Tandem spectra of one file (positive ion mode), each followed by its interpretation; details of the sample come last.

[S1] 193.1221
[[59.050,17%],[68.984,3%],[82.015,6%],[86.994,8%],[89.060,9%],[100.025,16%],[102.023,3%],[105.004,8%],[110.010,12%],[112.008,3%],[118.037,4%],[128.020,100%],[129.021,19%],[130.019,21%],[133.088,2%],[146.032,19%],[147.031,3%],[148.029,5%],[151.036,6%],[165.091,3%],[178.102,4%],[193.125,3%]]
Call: Ion formula probably C12H17O2+. The call may need more than this one scan. Some main peaks are unassigned, so the spectrum may be mixed. tR 4.7 min.

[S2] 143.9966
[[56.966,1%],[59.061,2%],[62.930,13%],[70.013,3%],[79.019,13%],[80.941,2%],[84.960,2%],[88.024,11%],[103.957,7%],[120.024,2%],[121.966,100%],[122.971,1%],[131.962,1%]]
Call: Likely inorganic or metal-containing ion. Estimated probability 0.80. tR 4.9 min.

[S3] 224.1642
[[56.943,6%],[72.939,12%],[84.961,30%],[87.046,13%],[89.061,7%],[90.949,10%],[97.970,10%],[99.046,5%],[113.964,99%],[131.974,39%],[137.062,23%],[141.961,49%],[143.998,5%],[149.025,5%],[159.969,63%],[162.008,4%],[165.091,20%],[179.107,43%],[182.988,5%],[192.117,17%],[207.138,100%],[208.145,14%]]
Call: Composition C13H22NO2+; not identified further. Some main peaks are unassigned, so the spectrum may be mixed. tR 5.0 min.

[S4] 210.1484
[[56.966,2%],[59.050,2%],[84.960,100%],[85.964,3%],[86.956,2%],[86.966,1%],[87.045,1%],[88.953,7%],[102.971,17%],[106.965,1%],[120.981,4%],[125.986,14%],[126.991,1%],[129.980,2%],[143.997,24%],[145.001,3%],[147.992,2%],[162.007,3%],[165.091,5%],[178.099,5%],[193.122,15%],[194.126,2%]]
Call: Ion formula probably C12H20NO2+. This ion alone may not settle the call. Some main peaks are unassigned, so the spectrum may be mixed. tR 4.7 min.

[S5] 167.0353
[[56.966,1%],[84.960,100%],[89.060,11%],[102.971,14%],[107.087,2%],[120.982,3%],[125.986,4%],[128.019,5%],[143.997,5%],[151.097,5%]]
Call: Probably not a sample metabolite as such: calcium adduct ion, CaC5H12O2Na+. Estimated probability 0.69. tR 4.9 min.

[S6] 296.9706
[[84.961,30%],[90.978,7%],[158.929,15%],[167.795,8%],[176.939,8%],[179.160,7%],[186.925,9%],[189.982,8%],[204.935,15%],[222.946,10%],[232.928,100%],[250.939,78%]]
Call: Likely inorganic or metal-containing ion. Estimated probability 0.80. tR 5.8 min.

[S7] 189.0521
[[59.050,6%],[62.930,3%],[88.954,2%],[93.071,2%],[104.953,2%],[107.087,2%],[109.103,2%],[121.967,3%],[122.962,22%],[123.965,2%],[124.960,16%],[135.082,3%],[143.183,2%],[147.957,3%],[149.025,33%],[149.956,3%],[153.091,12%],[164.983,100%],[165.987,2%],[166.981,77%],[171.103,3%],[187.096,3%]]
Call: Ion formula probably C6H14KO4+. This ion alone may not settle the call. Some main peaks are unassigned, so the spectrum may be mixed. tR 5.4 min.

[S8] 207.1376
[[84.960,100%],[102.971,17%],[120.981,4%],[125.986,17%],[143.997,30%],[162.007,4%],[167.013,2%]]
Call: Composition C13H19O2+; not identified further. This ion alone may not settle the call. Some main peaks are unassigned, so the spectrum may be mixed. tR 5.0 min.

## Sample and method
Organism listed for the study: Law enforcement seizures, Powder
Material: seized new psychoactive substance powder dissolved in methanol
Extract: methanol
Title: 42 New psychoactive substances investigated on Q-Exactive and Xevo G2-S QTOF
